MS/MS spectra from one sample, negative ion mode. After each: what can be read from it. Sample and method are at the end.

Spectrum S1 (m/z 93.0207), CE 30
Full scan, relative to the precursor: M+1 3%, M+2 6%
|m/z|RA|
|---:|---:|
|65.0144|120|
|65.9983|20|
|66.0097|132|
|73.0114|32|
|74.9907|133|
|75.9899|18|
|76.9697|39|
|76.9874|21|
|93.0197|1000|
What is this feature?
C3HN4-; most likely C3H2N4 as [M-H]-. No structure assigned. RT = 8.6 min

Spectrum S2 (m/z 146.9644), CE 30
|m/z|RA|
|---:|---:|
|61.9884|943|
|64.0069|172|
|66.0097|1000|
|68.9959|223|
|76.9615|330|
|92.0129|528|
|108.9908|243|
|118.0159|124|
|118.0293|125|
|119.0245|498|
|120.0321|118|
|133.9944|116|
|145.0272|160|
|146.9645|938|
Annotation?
Tentative composition C3HClF3O-. The selected precursor is its M+2 isotope peak. The spectrum may be mixed. RT = 8.6 min

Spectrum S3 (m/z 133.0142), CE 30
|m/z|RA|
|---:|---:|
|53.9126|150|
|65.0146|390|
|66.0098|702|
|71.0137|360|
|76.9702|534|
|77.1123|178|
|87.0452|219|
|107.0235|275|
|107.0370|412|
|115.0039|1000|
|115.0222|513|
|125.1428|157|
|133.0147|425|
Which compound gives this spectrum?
Composition C4H5O5-; not identified further. The spectrum may be mixed. RT = 8.6 min

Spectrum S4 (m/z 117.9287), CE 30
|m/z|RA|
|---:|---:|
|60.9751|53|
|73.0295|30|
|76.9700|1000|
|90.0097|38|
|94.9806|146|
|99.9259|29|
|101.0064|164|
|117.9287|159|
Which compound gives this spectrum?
Likely inorganic or metal-containing ion. The spectrum may be mixed. RT = 8.6 min

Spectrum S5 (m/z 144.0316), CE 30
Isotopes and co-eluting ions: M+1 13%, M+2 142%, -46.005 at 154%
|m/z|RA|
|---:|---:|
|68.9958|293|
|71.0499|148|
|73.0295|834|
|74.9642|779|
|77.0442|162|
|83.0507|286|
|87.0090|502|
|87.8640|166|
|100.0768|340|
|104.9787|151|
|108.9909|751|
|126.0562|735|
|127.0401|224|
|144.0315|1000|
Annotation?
Tentative composition C6H2N5-. The call may need more than this one scan. Much of the strong signal is not assigned to this ion. RT = 8.6 min

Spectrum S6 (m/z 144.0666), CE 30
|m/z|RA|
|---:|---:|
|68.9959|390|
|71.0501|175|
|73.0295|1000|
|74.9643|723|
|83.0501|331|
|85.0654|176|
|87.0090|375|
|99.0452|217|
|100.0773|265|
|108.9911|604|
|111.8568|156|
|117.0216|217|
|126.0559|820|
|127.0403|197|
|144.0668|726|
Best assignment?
C6H10NO3-; most likely C6H11NO3 as [M-H]-. No structure assigned. The spectrum may be mixed. RT = 8.7 min.
Candidates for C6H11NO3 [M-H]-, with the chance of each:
- Allysine, NC(CCCC=O)C(=O)O, p=15%
- 3-amino-2-methyl-4-oxopentanoic acid, CC(=O)C(N)C(C)C(=O)O, p=8%
- 5-oxo-norleucine, CC(=O)CCC(N)C(=O)O, p=6%
- 5-amino-4-oxohexanoic acid, CC(N)C(=O)CCC(=O)O, p=3%
- something else, p=68%
Peak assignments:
- 144.0668 precursor
- 127.0403 C6H7O3-
- 126.0559 C6H8NO2-
- 100.0773 C5H10NO-
- 99.0452 C5H7O2-
- 87.0090 C3H3O3-
- 85.0654 C5H9O-
- 83.0501 C5H7O-
- 73.0295 C3H5O2-
- 71.0501 C4H7O-

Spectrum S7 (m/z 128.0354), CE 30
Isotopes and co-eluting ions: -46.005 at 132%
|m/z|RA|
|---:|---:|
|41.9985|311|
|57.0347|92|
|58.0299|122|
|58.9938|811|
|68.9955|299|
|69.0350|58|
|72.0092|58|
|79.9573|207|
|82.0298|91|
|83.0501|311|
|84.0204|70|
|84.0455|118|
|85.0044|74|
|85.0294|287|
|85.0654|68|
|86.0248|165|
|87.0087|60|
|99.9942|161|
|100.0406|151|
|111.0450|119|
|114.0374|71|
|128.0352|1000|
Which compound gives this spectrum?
Composition C5H6NO3-; not identified further. RT = 8.7 min

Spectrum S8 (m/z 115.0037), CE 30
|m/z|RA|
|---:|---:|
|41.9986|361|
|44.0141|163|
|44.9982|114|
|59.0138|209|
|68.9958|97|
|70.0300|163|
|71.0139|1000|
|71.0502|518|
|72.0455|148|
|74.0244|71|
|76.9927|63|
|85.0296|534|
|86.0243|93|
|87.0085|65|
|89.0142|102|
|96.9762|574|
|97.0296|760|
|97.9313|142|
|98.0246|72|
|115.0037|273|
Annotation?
Composition C4H3O4-; not identified further. The spectrum may be mixed. RT = 8.7 min

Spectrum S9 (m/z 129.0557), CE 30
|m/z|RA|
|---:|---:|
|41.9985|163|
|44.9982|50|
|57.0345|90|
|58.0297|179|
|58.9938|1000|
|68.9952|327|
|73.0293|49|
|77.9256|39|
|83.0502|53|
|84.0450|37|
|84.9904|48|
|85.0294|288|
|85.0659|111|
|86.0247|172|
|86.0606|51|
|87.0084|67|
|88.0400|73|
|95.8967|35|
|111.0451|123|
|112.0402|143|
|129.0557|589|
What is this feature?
Composition C6H9O3-; not identified further. The spectrum may be mixed. RT = 8.7 min

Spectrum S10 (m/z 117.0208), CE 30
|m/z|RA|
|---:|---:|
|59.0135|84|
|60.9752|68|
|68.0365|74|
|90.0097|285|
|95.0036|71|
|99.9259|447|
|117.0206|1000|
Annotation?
Likely inorganic or metal-containing ion. This scan alone may not settle the call. The spectrum may be mixed. RT = 8.7 min

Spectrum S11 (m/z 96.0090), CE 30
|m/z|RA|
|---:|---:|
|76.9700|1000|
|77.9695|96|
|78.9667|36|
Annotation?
Tentative composition C4H2NO2-. Much of the strong signal is not assigned to this ion. The spectrum may be mixed. RT = 8.7 min

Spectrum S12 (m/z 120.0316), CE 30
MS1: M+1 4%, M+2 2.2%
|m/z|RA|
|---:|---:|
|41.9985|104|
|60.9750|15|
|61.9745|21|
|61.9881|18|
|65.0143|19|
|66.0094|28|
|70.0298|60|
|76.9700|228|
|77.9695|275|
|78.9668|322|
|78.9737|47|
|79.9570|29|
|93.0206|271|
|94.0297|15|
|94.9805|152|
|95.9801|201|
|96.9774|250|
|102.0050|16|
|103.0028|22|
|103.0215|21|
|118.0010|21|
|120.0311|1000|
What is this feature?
C4H2N5-; most likely C4H3N5 as [M-H]-. No structure assigned. RT = 8.7 min

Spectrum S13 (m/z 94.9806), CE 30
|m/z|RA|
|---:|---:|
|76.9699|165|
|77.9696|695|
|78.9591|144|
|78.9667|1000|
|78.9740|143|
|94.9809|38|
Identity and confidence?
Likely inorganic or metal-containing ion. RT = 8.7 min

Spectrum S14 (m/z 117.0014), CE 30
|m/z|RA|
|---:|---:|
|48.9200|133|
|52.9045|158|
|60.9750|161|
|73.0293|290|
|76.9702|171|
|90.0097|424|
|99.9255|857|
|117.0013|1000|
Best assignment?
Likely inorganic or metal-containing ion. The spectrum may be mixed. RT = 8.7 min

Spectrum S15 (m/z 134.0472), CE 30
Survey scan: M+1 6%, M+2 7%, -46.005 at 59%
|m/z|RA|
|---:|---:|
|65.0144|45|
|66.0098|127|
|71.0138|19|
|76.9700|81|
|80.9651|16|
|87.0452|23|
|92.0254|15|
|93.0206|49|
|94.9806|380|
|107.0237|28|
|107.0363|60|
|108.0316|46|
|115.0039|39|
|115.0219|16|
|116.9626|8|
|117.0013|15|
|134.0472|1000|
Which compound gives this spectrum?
Composition C5H4N5-; not identified further. RT = 8.7 min

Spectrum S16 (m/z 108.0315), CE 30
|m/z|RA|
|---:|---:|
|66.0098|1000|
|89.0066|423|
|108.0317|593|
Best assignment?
C3H2N5-; most likely C3H3N5 as [M-H]-. No structure assigned. RT = 8.7 min

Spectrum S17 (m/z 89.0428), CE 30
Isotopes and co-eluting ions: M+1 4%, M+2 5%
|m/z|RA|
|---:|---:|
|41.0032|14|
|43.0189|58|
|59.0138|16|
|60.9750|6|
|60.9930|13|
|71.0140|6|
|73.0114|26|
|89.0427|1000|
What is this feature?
Tentative composition C4H9S-. RT = 8.7 min

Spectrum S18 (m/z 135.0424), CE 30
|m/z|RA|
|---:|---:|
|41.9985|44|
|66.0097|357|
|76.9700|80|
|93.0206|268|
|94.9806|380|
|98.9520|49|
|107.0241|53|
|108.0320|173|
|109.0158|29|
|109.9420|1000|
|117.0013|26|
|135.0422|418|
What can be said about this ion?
Tentative composition C4H3N6-. The spectrum may be mixed. RT = 8.7 min

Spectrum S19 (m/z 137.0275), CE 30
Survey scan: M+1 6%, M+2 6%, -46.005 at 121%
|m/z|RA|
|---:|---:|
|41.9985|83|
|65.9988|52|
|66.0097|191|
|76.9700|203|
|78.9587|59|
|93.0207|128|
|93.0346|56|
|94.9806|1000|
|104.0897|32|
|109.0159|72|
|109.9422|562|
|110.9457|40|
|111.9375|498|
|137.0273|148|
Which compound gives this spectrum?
Likely inorganic or metal-containing ion. RT = 8.7 min

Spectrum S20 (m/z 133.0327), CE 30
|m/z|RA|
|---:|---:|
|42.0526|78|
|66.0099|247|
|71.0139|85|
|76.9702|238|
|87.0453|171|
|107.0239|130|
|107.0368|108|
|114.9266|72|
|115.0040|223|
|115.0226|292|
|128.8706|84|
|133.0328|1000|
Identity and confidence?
Possibly a dimer of the ion at 66.0099. Neutral losses: H2O to 115.0226, C4H8 to 76.9702. Small ions: 87.0453 C4H7O2-, 71.0139 C3H3O2-. Formula: undetermined. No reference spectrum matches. The spectrum may be mixed. RT = 8.7 min

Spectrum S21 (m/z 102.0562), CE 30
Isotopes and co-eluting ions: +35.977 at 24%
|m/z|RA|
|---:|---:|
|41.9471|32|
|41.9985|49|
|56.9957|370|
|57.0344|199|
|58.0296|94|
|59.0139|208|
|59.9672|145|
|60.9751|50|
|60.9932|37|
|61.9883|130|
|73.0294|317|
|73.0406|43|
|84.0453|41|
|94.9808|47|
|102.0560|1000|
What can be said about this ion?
Composition C4H8NO2-; not identified further. RT = 8.7 min.
Peak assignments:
- 102.0560 precursor
- 84.0453 C4H6NO-
- 73.0294 C3H5O2-
- 59.0139 C2H3O2-
- 58.0296 C2H4NO-
- 57.0344 C3H5O-
- 41.9985 CNO-

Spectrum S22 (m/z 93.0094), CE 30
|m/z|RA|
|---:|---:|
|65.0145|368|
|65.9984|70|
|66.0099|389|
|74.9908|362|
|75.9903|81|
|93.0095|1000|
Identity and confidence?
C4HN2O-; most likely C4H2N2O as [M-H]-. No structure assigned. The spectrum may be mixed. RT = 8.7 min

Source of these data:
Instrument: Thermo Orbitrap Exploris 120
Sample: run type: pooled QC; chromatography: HILIC; ACQUITY UPLC BEH Amide (150 x 2.1 mm, 1.7 μm); material: Tumor cells
Data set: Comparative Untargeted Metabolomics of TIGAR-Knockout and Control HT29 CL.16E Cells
